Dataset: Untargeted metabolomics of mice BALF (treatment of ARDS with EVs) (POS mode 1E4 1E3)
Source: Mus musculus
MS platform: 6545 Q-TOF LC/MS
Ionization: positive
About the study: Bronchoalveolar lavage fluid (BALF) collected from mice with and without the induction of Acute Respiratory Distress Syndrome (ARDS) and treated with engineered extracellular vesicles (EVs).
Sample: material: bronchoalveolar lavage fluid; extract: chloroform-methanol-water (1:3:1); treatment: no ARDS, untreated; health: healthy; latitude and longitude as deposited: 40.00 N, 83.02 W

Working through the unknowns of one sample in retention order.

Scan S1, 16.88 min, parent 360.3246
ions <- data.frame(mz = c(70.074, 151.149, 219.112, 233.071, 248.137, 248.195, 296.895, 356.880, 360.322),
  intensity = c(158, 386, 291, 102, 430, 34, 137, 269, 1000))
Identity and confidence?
Ion formula C22H43NNaO+; adduct and structure open. This ion alone may not settle the call. Some main peaks are unassigned, so the spectrum may be mixed.

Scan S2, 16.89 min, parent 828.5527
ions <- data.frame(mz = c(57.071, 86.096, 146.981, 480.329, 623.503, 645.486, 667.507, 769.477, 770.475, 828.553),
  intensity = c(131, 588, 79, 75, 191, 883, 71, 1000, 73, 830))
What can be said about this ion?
Mass differences fit C3H9N to 769.477. Ion C46H80NNaO8P+, likely [M+Na]+ of C46H80NO8P; structure open. Likely class: Glycerophospholipids.

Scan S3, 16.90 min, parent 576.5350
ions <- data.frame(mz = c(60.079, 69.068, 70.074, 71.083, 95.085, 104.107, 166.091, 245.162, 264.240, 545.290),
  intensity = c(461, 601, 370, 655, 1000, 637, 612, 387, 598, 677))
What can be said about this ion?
Formula: undetermined. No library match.

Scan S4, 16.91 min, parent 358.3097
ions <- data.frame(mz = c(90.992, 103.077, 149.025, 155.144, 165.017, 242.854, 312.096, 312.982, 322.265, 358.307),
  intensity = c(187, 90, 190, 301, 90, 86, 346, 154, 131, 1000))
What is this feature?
Best ion formula, uncertain: C22H41NNaO+. This ion alone may not settle the call.

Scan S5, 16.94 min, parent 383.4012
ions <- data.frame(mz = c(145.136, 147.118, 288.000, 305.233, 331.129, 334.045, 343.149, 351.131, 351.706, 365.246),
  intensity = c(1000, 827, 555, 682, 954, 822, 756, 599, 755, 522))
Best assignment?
Formula: undetermined. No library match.

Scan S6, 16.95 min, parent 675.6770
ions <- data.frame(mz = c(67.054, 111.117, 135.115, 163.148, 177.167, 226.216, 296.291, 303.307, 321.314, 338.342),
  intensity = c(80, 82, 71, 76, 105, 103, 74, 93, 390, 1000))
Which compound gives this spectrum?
A weak lead: FA 22:1 amide, C22H43NO, [2M+H]+. This ion alone may not settle the call.

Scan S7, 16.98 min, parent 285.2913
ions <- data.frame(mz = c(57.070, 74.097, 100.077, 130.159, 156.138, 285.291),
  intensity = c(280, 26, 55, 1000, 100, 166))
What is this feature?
Assigned ions: 156.138 C9H18NO+, 130.159 C8H20N+, 57.070 C4H9+. Likely 1,1,3,3-Tetrabutylurea, CCCCN(CCCC)C(O)=[N+](CCCC)CCCC (C17H36N2O, [M+H]+).
Candidates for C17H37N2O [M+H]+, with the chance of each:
1,1,3,3-Tetrabutylurea, CCCCN(CCCC)C(O)=[N+](CCCC)CCCC: 72%
none of these: 28%

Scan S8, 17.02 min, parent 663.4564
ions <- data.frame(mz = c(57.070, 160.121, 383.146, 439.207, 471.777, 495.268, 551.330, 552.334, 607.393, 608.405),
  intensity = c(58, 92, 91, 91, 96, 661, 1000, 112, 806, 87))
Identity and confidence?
Mass differences fit C4H8 to 607.393. Likely Tris(2,4-di-tert-butylphenyl)phosphate, CC(C)(C)c1ccc(OP(=O)(Oc2ccc(C(C)(C)C)cc2C(C)(C)C)Oc2ccc(C(C)(C)C)cc2C(C)(C)C)c(C(C)(C)C)c1 (C42H63O4P, [M+H]+). This scan alone may not settle the call.
Candidates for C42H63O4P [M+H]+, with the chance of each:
Tris(2,4-di-tert-butylphenyl)phosphate, CC(C)(C)c1ccc(OP(=O)(Oc2ccc(C(C)(C)C)cc2C(C)(C)C)Oc2ccc(C(C)(C)C)cc2C(C)(C)C)c(C(C)(C)C)c1: 74%
tris(3,5-ditert-butylphenyl) phosphate, CC(C)(C)c1cc(OP(=O)(Oc2cc(C(C)(C)C)cc(C(C)(C)C)c2)Oc2cc(C(C)(C)C)cc(C(C)(C)C)c2)cc(C(C)(C)C)c1: 4%
none of these: 22%

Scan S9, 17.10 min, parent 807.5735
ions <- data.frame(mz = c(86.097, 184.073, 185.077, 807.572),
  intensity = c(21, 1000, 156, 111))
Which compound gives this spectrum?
A weak lead: PC 38:6, C46H80NO8P, [M+H]+. The selected precursor is its M+1 isotope peak.

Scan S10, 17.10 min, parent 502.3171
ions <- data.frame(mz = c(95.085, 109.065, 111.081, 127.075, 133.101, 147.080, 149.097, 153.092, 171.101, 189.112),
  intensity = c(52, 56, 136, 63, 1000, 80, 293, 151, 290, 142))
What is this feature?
Assigned ions: 171.101 C9H15O3+, 153.092 C9H13O2+, 149.097 C10H13O+, 133.101 C10H13+. Likely CCCc1ccc(C2OC(C(O)CO)C3OC(c4ccc(CCC)cc4)OC(CCC)C3O2)cc1 (C29H40O6, [M+NH4]+). Likely class: Benzene and substituted derivatives.
Candidates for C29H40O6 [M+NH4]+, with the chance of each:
CCCc1ccc(C2OC(C(O)CO)C3OC(c4ccc(CCC)cc4)OC(CCC)C3O2)cc1: 79%
none of these: 21%

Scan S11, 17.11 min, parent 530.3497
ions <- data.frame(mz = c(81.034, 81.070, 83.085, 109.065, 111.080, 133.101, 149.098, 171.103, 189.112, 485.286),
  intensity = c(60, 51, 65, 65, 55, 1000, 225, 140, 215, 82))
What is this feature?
Fragment formulas: 189.112 C9H17O4+, 171.103 C9H15O3+, 133.101 C10H13+. Ion C31H48NO6+, likely [M+NH4]+ of C31H44O6; structure open. Likely class: Benzene and substituted derivatives.

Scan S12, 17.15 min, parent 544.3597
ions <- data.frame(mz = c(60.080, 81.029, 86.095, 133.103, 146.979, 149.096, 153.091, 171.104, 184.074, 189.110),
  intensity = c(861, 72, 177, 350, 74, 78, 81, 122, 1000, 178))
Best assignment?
Formula: undetermined. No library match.

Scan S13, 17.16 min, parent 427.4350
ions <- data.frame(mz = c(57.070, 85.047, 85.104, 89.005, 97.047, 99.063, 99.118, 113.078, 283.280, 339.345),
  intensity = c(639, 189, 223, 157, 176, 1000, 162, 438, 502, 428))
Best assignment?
Formula: undetermined. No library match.

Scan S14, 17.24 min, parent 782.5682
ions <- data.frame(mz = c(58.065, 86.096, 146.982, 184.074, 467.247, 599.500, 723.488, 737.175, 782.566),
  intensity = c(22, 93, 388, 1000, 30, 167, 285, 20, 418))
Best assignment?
Best ion formula, uncertain: C42H82NNaO8P+.

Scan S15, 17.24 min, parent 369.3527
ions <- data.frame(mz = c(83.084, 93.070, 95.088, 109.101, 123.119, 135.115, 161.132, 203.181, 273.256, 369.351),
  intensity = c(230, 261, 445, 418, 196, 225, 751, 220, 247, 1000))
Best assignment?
Ion formula C27H45+; adduct and structure open.

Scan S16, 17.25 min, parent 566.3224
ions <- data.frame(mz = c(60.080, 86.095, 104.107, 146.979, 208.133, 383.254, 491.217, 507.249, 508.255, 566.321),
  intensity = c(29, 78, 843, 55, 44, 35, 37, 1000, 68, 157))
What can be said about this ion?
Mass differences fit C3H9N to 507.249. Probably LPC 20:4, C28H50NO7P, as [M+Na]+.

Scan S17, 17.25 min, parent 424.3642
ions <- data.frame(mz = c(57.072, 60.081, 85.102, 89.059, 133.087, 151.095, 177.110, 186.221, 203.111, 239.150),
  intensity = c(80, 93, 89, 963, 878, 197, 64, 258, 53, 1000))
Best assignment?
[M+NH4]+ of C22H46O6; probably Laureth-5, CCCCCCCCCCCCOCCOCCOCCOCCOCCO or a near isomer. Likely class: Organooxygen compounds.
Candidates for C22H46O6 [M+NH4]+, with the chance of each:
Laureth-5, CCCCCCCCCCCCOCCOCCOCCOCCOCCO: 47%
CCCCCCCCCCC(C)OCCOCCOCCOCCOCCO: 17%
CCCCCCCCCC(CC)OCCOCCOCCOCCOCCO: 9%
CCCCCCCC(CCCC)OCCOCCOCCOCCOCCO: 4%
none of these: 23%

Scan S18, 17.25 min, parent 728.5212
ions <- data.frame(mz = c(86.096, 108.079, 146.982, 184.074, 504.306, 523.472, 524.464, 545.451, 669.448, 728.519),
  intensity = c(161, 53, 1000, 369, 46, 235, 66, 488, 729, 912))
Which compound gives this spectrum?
Mass differences fit C3H9N to 669.448. Ion C38H76NNaO8P+, likely [M+Na]+ of C38H76NO8P; structure open. Likely class: Glycerophospholipids.

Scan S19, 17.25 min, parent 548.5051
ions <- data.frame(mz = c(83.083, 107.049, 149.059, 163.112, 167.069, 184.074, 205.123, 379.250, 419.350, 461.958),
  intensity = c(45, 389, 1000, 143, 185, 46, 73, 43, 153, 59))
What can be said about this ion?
Peaks explained: 149.059 C9H9O2+, 107.049 C7H7O+. [M+NH4]+ of C35H62O3; a weak lead is Irganox 1076, CCCCCCCCCCCCCCCCCCOC(=O)CCc1cc(C(C)(C)C)c(O)c(C(C)(C)C)c1 or something close to it. Likely class: Fatty Acyls.
Candidates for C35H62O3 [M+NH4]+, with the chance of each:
Irganox 1076, CCCCCCCCCCCCCCCCCCOC(=O)CCc1cc(C(C)(C)C)c(O)c(C(C)(C)C)c1: 64%
none of these: 36%

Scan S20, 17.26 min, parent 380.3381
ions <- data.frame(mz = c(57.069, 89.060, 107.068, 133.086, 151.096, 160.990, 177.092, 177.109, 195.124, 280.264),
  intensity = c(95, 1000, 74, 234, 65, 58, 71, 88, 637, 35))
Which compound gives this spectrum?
Formula: undetermined. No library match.

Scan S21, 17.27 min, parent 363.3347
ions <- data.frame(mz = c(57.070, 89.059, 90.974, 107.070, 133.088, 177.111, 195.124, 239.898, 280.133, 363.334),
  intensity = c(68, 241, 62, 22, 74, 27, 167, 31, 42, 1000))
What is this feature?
Ion formula C21H44N2NaO+; adduct and structure open. This ion alone may not settle the call.

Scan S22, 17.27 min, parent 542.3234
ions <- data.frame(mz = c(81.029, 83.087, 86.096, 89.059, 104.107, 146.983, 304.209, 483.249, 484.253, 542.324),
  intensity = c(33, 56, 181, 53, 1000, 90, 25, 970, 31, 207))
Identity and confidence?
Mass differences fit C3H9N to 483.249. Ion C26H50NNaO7P+, likely [M+Na]+ of C26H50NO7P; structure open. Likely class: Glycerophospholipids.

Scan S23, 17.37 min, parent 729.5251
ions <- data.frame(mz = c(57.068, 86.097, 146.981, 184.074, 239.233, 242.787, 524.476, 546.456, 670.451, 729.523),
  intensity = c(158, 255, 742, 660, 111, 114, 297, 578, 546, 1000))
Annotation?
Mass differences fit C3H9N to 670.451. A weak lead: PC 30:0, C38H76NO8P, [M+Na]+. The selected precursor is its M+1 isotope peak.

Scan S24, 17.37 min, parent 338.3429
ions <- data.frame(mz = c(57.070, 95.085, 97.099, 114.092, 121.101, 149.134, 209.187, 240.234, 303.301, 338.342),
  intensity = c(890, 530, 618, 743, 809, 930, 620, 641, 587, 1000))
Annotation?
Main product ions: 121.101 C9H13+, 114.092 C6H12NO+, 95.085 C7H11+, 57.070 C4H9+. Ion formula C22H44NO+; adduct and structure open.

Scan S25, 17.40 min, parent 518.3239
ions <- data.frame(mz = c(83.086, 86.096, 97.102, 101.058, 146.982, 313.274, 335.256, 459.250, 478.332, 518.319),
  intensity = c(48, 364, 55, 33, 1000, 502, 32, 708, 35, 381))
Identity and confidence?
Mass differences fit C3H9N to 459.250. Peaks explained: 459.250 C21H41NaO7P+, 313.274 C19H37O3+, 146.982 C2H5NaO4P+. A weak lead: LPC 16:0, C24H50NO7P, [M+Na]+.

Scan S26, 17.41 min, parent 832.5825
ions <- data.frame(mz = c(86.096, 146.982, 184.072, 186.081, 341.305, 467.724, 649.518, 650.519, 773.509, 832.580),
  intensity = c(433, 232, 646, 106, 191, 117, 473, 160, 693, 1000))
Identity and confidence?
Mass differences fit C3H9N to 773.509. Formula: undetermined. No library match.

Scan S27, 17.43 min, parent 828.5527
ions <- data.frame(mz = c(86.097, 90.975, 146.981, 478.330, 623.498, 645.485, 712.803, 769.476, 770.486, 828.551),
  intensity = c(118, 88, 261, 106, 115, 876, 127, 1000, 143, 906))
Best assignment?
Mass differences fit C3H9N to 769.476. Peaks explained: 769.476 C43H71NaO8P+, 146.981 C2H5NaO4P+. Ion C46H80NNaO8P+, likely [M+Na]+ of C46H80NO8P; structure open. Likely class: Glycerophospholipids.

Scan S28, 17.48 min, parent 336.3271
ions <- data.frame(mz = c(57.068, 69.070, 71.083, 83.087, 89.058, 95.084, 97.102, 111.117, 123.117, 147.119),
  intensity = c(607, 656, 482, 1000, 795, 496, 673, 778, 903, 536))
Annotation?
Fragments: 123.117 C9H15+, 111.117 C8H15+, 97.102 C7H13+, 69.070 C5H9+. Ion formula C22H42NO+; adduct and structure open.

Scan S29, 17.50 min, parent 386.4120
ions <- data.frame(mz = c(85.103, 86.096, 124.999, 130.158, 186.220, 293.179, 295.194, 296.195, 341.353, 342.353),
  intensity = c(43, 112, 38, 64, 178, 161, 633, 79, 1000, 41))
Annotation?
Mass differences fit C2H7N to 341.353. Best ion formula, uncertain: C23H52N3O+. This ion alone may not settle the call.

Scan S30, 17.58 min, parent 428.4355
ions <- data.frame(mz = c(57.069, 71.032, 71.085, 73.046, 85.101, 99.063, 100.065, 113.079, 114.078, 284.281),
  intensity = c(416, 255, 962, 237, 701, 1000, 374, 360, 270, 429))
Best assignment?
Formula: undetermined. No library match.

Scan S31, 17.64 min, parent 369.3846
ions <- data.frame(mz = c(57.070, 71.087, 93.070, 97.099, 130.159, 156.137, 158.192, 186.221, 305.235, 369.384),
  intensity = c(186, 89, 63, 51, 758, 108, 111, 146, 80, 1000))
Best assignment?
Ion C23H49N2O+, likely [M+H]+ of C23H48N2O; structure open. Likely class: Organic carbonic acids and derivatives. This scan alone may not settle the call.
Candidates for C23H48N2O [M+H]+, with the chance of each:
1-decyl-3-dodecylurea, CCCCCCCCCCCCNC(=O)NCCCCCCCCCC: 21%
1-octyl-3-tetradecylurea, CCCCCCCCCCCCCCNC(=O)NCCCCCCCC: 8%
none of these: 71%

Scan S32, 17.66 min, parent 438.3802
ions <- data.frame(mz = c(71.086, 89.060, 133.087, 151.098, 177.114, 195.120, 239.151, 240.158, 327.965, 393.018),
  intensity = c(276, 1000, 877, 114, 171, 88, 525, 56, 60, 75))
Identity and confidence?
Ion C23H52NO6+, likely [M+NH4]+ of C23H48O6; structure open. Likely class: Organooxygen compounds. This scan alone may not settle the call.
Candidates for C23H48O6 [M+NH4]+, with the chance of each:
2-[2-[2-[2-(2-tridecoxyethoxy)ethoxy]ethoxy]ethoxy]ethanol, CCCCCCCCCCCCCOCCOCCOCCOCCOCCO: 19%
CCCCCCCCCCCC(C)OCCOCCOCCOCCOCCO (in silico): 5%
none of these: 76%

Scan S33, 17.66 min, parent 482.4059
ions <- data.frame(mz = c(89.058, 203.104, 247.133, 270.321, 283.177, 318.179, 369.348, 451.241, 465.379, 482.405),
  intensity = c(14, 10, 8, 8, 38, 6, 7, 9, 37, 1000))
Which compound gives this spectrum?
Mass differences fit NH3 to 465.379. Ion formula C25H56NO7+; adduct and structure open. This scan alone may not settle the call.

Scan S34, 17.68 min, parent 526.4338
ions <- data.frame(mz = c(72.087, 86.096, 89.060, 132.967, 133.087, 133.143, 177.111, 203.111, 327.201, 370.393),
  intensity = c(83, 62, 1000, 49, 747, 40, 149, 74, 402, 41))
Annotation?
[M+NH4]+ of C27H56O8; a weak lead is CCCCCCCCCCCCCOCCOCCOCCOCCOCCOCCOCCO or something close to it. Likely class: Organooxygen compounds. This scan alone may not settle the call.
Candidates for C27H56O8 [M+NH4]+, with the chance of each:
CCCCCCCCCCCCCOCCOCCOCCOCCOCCOCCOCCO: 65%
CC(C)CCCCCCCCCCOCCOCCOCCOCCOCCOCCOCCO: 3%
none of these: 32%
